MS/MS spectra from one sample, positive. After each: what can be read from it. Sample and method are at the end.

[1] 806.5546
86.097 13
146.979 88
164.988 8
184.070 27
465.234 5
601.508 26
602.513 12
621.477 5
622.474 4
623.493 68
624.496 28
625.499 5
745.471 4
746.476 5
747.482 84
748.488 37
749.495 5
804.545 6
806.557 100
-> Precursor loses C3H9N to 747.482. Fragments with one fitting formula: 86.097 C5H12N+. tR 10.2 min.

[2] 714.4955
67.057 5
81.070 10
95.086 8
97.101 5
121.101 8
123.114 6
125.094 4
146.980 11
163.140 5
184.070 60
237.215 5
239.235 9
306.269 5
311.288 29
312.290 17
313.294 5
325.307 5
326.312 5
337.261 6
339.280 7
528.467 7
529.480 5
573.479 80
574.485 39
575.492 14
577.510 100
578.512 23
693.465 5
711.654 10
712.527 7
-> Precursor loses C2H8NO4P to 573.479. Fragments with one fitting formula: 121.101 C9H13+, 95.086 C7H11+, 81.070 C6H9+. tR 9.9 min.

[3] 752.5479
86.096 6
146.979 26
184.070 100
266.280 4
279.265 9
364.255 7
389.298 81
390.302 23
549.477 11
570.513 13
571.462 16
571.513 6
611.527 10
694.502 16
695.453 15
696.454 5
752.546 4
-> Precursor loses C2H8NO4P to 611.527. Fragments with one fitting formula: 86.096 C5H12N+. tR 9.9 min.

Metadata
Species: Mus musculus
Mass spectrometer: impact
Preparation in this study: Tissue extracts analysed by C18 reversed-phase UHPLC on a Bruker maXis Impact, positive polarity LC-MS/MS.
Treatment: GBS colonization
Material: cervix
Method: C18 RP-UHPLC positive maXis Impact
Accession: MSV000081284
